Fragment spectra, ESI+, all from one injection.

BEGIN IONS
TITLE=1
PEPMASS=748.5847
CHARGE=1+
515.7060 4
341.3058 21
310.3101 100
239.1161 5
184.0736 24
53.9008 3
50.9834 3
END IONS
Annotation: Likely formula C41H82NO8P ([M+H]+, ion C41H83NO8P+). Class: Glycerophospholipids. (p = 0.77). RT 8.8 min.
Fragment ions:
- m/z 184.0736 C5H15NO4P+
- m/z 310.3101 C20H40NO+
- m/z 341.3058 C21H41O3+
Chance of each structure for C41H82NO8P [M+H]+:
- 0.06 CCCCCCCCCCCCCCCCCC(=O)NCCOP(=O)(O)OCC(COCCCCCCCCCCCCCC)OC(=O)CCC
- 0.06 LPE-N (FA)36:0|LPE-N (FA 18:0)18:0, CCCCCCCCCCCCCCCCCC(=O)NCCOP(=O)(O)OCC(O)COC(=O)CCCCCCCCCCCCCCCCC
- 0.06 CCCCCCCCCCCCCCCCCC(=O)NCCOP(=O)(O)OCC(COCCCCCCCCCCCCC(C)C)OC(=O)CC
- 0.06 CCCCCCCCCCCCCCCCCC(=O)NCCOP(=O)(O)OCC(COCCCCCCCCCCCCCCCC)OC(C)=O
- 0.76 other

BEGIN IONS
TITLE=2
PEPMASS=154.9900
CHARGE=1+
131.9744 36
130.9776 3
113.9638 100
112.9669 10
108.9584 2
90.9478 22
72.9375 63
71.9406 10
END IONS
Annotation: Reads as inorganic or metal-containing ion. (p = 0.80). RT 8.4 min.

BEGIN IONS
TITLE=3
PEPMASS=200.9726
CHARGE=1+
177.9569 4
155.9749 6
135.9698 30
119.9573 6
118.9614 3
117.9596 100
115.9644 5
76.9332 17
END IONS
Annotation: Reads as inorganic or metal-containing ion. (p = 0.80). RT 8.7 min.

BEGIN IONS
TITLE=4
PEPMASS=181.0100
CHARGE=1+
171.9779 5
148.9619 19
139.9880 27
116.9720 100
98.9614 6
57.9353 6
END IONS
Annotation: Reads as inorganic or metal-containing ion. (p = 0.80). RT 8.8 min.

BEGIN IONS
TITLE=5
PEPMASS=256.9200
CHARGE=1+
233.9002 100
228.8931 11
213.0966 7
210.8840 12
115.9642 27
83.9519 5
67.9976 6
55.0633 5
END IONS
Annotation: Reads as inorganic or metal-containing ion. (p = 0.80). RT 8.5 min.

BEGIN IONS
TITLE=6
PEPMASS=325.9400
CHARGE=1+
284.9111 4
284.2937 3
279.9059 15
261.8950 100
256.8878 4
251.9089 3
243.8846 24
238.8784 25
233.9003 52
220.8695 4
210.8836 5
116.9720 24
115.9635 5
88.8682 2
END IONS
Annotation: Reads as inorganic or metal-containing ion. (p = 0.80). RT 8.4 min.

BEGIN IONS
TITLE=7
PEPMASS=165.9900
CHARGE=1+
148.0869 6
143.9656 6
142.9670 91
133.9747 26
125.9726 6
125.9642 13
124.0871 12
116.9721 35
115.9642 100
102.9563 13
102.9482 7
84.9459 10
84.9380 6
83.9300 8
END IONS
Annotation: Reads as inorganic or metal-containing ion. (p = 0.80). RT 8.7 min.

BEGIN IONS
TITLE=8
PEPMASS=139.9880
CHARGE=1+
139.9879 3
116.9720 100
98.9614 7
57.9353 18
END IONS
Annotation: Reads as inorganic or metal-containing ion. (p = 0.80). RT 8.9 min.

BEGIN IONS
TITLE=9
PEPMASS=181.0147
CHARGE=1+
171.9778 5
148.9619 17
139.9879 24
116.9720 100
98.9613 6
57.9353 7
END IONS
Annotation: Reads as inorganic or metal-containing ion. (p = 0.80). RT 8.3 min.

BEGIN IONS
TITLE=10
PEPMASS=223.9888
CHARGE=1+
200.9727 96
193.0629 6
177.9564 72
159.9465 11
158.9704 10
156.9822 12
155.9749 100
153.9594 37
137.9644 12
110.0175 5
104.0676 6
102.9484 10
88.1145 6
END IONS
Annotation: Reads as inorganic or metal-containing ion. (p = 0.80). RT 8.6 min.

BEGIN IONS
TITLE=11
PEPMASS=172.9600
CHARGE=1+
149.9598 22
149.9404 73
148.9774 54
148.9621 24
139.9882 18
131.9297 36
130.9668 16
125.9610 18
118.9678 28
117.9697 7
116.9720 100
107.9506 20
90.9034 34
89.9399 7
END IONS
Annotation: Reads as inorganic or metal-containing ion. (p = 0.80). RT 8.8 min.

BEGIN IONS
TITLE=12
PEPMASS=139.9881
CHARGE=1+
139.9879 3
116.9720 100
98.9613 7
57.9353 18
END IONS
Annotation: Reads as inorganic or metal-containing ion. (p = 0.80). RT 8.4 min.

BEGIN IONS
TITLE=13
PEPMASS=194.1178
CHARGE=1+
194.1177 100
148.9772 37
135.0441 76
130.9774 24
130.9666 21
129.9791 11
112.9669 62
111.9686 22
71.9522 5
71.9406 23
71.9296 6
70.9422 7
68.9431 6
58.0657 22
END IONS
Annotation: Ion formula probably C11H16NO2+. Much of the strong signal is not assigned to this ion. RT 8.3 min.

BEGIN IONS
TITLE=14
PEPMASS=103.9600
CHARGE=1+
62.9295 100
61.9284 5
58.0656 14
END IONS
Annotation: Reads as inorganic or metal-containing ion. (p = 0.80). RT 8.8 min.

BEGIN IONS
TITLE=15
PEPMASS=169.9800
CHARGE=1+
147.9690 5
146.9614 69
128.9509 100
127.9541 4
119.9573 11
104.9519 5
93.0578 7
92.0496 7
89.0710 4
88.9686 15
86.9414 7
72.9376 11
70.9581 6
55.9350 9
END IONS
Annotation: Reads as inorganic or metal-containing ion. (p = 0.80). RT 8.8 min.

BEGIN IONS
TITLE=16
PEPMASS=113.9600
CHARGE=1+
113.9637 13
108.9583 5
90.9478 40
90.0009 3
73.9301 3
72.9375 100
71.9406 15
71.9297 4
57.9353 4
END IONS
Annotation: Reads as inorganic or metal-containing ion. (p = 0.80). RT 8.4 min.

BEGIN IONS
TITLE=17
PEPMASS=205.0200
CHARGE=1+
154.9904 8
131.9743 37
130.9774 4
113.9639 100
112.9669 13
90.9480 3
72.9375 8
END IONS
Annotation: Reads as inorganic or metal-containing ion. (p = 0.80). RT 8.4 min.

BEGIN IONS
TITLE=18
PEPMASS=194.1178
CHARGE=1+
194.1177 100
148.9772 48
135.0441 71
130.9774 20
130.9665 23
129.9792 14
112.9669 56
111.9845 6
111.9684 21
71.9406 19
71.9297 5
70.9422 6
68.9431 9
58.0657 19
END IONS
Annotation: Ion formula probably C11H16NO2+. Much of the strong signal is not assigned to this ion. RT 8.8 min.

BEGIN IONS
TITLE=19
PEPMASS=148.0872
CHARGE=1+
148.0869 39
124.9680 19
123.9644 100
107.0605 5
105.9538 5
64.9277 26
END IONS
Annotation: Ion formula probably C8H10N3+. A better scan would help confirm this. Much of the strong signal is not assigned to this ion. RT 8.8 min.

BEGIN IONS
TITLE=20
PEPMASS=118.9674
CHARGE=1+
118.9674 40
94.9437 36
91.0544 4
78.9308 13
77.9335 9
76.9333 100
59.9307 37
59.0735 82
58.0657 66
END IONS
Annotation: Reads as inorganic or metal-containing ion. (p = 0.80). RT 8.5 min.

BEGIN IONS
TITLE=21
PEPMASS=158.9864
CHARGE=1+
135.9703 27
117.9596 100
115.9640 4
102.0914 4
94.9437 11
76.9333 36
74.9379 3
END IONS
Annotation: Reads as inorganic or metal-containing ion. (p = 0.80). RT 8.5 min.

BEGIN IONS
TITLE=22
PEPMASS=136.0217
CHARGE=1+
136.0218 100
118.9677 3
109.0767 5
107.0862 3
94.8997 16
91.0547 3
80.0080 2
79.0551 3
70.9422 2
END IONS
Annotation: Reads as inorganic or metal-containing ion. A better scan would help confirm this. (p = 0.78). RT 8.7 min.

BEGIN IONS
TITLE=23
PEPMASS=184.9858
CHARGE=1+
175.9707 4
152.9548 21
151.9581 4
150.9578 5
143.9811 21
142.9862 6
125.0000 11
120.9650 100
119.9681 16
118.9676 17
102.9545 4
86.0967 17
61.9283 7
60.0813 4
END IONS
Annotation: Reads as inorganic or metal-containing ion. (p = 0.80). RT 8.8 min.

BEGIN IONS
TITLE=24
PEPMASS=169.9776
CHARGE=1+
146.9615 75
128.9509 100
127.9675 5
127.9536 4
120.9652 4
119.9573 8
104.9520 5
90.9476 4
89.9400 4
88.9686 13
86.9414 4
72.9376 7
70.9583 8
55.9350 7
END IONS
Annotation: Reads as inorganic or metal-containing ion. (p = 0.80). RT 8.3 min.

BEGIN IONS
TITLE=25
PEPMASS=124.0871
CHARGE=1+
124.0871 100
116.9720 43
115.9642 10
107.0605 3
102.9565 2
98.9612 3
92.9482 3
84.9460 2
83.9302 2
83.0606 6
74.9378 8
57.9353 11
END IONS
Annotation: Reads as inorganic or metal-containing ion. (p = 0.80). RT 8.3 min.

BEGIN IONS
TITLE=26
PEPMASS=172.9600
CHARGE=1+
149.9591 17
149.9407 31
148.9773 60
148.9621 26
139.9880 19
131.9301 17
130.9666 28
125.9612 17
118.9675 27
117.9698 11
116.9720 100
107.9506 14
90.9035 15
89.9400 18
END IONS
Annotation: Reads as inorganic or metal-containing ion. (p = 0.80). RT 8.3 min.

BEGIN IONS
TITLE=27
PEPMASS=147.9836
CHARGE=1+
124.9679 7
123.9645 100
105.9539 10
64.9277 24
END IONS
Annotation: Reads as inorganic or metal-containing ion. (p = 0.80). RT 8.8 min.

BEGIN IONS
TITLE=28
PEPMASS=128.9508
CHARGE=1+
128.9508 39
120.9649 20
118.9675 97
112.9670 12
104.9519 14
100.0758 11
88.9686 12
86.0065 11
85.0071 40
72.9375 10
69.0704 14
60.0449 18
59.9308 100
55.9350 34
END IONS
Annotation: Reads as inorganic or metal-containing ion. (p = 0.80). RT 8.4 min.

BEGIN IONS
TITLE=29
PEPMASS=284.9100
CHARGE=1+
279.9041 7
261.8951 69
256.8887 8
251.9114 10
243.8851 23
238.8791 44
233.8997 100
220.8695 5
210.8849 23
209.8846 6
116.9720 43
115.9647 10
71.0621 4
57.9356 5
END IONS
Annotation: Reads as inorganic or metal-containing ion. (p = 0.80). RT 8.4 min.

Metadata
MS platform: Q Exactive
Run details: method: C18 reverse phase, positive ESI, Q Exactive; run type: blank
Study: ABX 3D Mouse Plates 17-21
Repository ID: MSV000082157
